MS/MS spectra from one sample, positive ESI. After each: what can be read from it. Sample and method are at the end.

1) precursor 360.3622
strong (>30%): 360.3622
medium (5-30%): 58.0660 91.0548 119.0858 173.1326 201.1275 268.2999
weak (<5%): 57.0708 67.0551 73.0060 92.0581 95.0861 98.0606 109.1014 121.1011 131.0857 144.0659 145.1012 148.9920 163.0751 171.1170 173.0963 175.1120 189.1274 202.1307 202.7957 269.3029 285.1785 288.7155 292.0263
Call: Small ions: 131.0857 C10H11+, 119.0858 C9H11+, 98.0606 C5H8NO+, 91.0548 C7H7+, 58.0660 C3H8N+. Commonly read as 91.0548 (benzyl or tropylium), though other structures fit. tR 3610 s.

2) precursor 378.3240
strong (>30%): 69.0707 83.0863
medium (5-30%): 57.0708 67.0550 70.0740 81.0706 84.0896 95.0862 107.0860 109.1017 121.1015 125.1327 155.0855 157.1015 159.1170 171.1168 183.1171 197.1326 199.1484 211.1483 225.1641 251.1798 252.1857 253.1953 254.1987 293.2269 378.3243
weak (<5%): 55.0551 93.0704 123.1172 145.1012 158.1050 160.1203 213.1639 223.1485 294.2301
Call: Small ions: 159.1170 C12H15+, 157.1015 C12H13+, 109.1017 C8H13+, 95.0862 C7H11+, 83.0863 C6H11+, 81.0706 C6H9+, 69.0707 C5H9+, 57.0708 C4H9+. tR 3624 s.

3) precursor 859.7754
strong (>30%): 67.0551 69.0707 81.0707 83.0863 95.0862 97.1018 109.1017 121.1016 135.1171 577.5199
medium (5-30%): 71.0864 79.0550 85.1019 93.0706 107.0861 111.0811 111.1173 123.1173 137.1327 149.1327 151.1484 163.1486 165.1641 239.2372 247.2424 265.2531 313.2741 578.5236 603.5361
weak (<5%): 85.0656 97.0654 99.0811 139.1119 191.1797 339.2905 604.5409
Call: Small ions: 121.1016 C9H13+, 109.1017 C8H13+, 97.1018 C7H13+, 95.0862 C7H11+, 83.0863 C6H11+, 81.0707 C6H9+, 69.0707 C5H9+, 67.0551 C5H7+. tR 3624 s.

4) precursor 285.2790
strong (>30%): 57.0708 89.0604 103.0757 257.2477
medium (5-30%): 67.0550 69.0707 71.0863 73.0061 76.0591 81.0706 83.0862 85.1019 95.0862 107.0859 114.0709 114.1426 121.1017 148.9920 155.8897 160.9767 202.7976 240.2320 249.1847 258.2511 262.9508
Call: Small ions: 103.0757 C5H11O2+, 89.0604 C4H9O2+, 85.1019 C6H13+, 83.0862 C6H11+, 81.0706 C6H9+, 71.0863 C5H11+, 69.0707 C5H9+, 57.0708 C4H9+. Commonly read as 89.0604 (polyethylene glycol unit), though other structures fit. tR 3629 s.

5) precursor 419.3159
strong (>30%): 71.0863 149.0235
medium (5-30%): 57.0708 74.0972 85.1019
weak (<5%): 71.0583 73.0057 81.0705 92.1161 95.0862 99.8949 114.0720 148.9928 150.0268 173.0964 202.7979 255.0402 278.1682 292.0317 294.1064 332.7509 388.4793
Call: Small ions: 85.1019 C6H13+, 74.0972 C4H12N+, 71.0863 C5H11+, 57.0708 C4H9+. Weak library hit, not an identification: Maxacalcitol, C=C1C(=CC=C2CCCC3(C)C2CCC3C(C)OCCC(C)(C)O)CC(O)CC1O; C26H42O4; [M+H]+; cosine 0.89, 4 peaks. tR 3655 s.

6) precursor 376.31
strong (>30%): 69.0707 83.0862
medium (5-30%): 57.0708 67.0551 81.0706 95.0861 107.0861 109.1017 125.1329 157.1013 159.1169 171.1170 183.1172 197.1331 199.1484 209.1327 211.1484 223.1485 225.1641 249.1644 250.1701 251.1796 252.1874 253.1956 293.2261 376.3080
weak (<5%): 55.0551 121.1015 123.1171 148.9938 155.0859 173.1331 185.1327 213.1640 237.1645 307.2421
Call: Small ions: 159.1169 C12H15+, 157.1013 C12H13+, 109.1017 C8H13+, 95.0861 C7H11+, 83.0862 C6H11+, 81.0706 C6H9+, 69.0707 C5H9+, 57.0708 C4H9+. tR 3655 s.

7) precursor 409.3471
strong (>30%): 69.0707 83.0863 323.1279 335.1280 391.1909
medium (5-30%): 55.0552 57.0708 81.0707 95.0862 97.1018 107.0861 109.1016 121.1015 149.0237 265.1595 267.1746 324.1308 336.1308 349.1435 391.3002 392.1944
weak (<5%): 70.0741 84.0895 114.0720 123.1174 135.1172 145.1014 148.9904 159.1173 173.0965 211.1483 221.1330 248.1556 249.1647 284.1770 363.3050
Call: Small ions: 121.1015 C9H13+, 109.1016 C8H13+, 97.1018 C7H13+, 95.0862 C7H11+, 83.0863 C6H11+, 81.0707 C6H9+, 69.0707 C5H9+, 57.0708 C4H9+. tR 3658 s.

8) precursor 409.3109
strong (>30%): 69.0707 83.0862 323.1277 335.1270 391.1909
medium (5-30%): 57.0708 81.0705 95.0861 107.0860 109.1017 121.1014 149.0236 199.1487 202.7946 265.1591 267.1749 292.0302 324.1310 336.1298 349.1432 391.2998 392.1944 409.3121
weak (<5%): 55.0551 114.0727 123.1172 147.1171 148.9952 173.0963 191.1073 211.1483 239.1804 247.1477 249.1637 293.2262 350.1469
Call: Small ions: 121.1014 C9H13+, 109.1017 C8H13+, 107.0860 C8H11+, 95.0861 C7H11+, 83.0862 C6H11+, 81.0705 C6H9+, 69.0707 C5H9+, 57.0708 C4H9+. tR 3662 s.

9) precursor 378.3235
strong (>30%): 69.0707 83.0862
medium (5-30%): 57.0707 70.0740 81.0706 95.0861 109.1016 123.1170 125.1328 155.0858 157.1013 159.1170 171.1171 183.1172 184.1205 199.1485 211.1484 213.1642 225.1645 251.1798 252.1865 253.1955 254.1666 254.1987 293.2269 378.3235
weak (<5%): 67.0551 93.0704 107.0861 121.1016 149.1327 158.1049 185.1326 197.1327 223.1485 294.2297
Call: Ion C28H41+, likely [M+H-2H2O]+ of C28H44O2; structure open. Class: Steroids and steroid derivatives. What was isolated is the M+1 isotope of that ion. tR 3662 s.

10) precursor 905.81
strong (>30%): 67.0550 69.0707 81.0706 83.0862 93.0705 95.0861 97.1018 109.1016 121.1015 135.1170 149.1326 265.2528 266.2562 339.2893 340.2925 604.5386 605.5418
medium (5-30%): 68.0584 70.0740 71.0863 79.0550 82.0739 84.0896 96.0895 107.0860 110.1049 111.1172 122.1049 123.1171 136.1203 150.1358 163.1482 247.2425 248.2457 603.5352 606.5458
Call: Small ions: 121.1015 C9H13+, 109.1016 C8H13+, 97.1018 C7H13+, 95.0861 C7H11+, 83.0862 C6H11+, 81.0706 C6H9+, 69.0707 C5H9+, 67.0550 C5H7+. tR 3677 s.

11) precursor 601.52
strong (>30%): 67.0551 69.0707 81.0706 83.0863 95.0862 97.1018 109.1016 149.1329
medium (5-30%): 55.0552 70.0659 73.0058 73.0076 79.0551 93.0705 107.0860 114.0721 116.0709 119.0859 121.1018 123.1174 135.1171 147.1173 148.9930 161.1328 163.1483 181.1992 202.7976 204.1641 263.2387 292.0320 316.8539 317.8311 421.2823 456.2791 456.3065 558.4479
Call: Small ions: 109.1016 C8H13+, 107.0860 C8H11+, 97.1018 C7H13+, 95.0862 C7H11+, 83.0863 C6H11+, 81.0706 C6H9+, 69.0707 C5H9+, 67.0551 C5H7+. tR 3692 s.

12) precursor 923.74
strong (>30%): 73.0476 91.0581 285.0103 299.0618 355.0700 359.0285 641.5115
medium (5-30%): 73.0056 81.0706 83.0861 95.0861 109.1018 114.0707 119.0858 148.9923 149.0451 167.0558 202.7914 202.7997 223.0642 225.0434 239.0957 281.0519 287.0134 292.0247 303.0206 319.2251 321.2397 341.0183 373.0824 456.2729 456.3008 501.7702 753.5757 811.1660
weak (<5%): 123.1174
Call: Reads as siloxane background ion. tR 3704 s.

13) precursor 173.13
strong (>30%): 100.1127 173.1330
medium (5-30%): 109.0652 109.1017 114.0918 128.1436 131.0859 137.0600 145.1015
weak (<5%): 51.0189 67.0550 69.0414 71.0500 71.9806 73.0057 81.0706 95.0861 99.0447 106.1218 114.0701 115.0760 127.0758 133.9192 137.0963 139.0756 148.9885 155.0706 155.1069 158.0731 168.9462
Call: Small ions: 127.0758 C7H11O2+, 115.0760 C6H11O2+, 114.0918 C6H12NO+, 109.1017 C8H13+, 100.1127 C6H14N+, 81.0706 C6H9+, 71.0500 C4H7O+, 67.0550 C5H7+. tR 3705 s.

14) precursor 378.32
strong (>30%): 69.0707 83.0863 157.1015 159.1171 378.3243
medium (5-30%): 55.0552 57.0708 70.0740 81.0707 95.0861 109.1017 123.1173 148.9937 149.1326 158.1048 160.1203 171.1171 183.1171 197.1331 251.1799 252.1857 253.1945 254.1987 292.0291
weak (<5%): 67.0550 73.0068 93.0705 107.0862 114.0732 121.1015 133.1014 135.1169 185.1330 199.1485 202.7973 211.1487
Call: Small ions: 171.1171 C13H15+, 159.1171 C12H15+, 157.1015 C12H13+, 109.1017 C8H13+, 83.0863 C6H11+, 81.0707 C6H9+, 69.0707 C5H9+, 57.0708 C4H9+. tR 3721 s.

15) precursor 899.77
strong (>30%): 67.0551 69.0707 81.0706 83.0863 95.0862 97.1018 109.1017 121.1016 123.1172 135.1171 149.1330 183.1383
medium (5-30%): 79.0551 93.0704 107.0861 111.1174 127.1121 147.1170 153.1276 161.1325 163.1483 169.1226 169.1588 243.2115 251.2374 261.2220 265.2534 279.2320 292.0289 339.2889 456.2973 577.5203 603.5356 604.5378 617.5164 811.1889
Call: Small ions: 121.1016 C9H13+, 109.1017 C8H13+, 97.1018 C7H13+, 95.0862 C7H11+, 83.0863 C6H11+, 81.0706 C6H9+, 69.0707 C5H9+, 67.0551 C5H7+. tR 3735 s.

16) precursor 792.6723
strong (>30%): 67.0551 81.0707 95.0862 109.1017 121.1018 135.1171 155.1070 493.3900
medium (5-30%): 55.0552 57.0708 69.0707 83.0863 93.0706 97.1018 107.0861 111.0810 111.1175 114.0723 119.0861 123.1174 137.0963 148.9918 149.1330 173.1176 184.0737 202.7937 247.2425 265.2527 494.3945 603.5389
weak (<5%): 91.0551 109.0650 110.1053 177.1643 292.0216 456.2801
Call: Small ions: 121.1018 C9H13+, 109.1017 C8H13+, 97.1018 C7H13+, 95.0862 C7H11+, 83.0863 C6H11+, 81.0707 C6H9+, 69.0707 C5H9+, 67.0551 C5H7+. tR 3737 s.

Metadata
Sample origin: Aspergillus aculeatus
Acquired on: Q Exactive
Data set: FAC-MS A terreus
Tags: FAC-MS
Repository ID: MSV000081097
